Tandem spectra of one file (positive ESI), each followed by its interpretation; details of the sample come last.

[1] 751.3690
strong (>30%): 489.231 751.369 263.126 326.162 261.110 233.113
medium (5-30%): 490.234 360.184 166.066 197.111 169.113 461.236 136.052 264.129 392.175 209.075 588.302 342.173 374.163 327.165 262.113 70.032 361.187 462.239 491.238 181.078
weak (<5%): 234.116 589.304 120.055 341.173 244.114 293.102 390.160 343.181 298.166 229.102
Best ion formula, uncertain: C38H51N6O10+. The call may need more than this one scan. It comes off at 3.0 min.
Chance of each structure for C38H50N6O10 [M+H]+: CC(C)C(NC(=O)C1CCCN1C(=O)C(N)Cc1ccc(O)cc1)C(=O)NC(CCC(=O)O)C(=O)N1CCCC1C(=O)NC(Cc1ccccc1)C(=O)O, p=42%; not listed, p=58%
Assigned peaks: 120.055 = C6H6N3+; 136.052 = C8H8O2+•; 166.066 = C12H8N+; 233.113 = C9H17N2O5+; 261.110 = C11H13N6O2+; 263.126 = C11H15N6O2+; 326.162 = C17H20N5O2+; 341.173 = C17H21N6O2+; 342.173 = C23H22N2O+•; 392.175 = C26H22N3O+; 461.236 = C18H33N6O8+; 489.231 = C19H33N6O9+; 588.302 = C29H42N5O8+ (C9H9NO2 lost); 751.369 = precursor

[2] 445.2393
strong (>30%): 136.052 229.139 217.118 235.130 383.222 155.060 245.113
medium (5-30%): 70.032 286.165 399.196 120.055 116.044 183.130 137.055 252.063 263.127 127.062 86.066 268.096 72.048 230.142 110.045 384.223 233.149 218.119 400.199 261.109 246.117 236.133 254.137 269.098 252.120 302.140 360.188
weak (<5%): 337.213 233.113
Likely magnesium adduct ion: MgC17H38N2O8Na+. It comes off at 3.4 min.

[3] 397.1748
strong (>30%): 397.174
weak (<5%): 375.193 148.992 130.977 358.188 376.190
Best ion formula, uncertain: C20H26N2NaO5+. This scan alone may not settle the call. It comes off at 4.5 min.

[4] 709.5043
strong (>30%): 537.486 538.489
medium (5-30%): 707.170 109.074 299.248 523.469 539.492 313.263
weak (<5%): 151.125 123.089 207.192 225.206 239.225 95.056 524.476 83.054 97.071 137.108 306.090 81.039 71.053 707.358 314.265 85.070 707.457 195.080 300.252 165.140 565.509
Best ion formula, uncertain: C37H74O10P+. It comes off at 6.7 min.
Assigned peaks: 537.486 = C34H65O4+ (C3H9O6P lost)

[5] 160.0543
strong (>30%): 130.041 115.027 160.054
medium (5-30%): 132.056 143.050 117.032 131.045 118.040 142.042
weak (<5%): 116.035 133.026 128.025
No annotation. It comes off at 7.3 min.

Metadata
Source: Staphylococcus sp.
Acquired on: impact HD
Study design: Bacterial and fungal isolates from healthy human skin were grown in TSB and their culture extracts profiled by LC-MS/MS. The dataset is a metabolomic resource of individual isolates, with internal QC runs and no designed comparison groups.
Medium: TSB
Extract: SPE HLB, 100% MeOH elution
Material: culture extract of skin isolate
Setting: human skin isolate
Data set: Human Skin Microbiome Isolates
Accession: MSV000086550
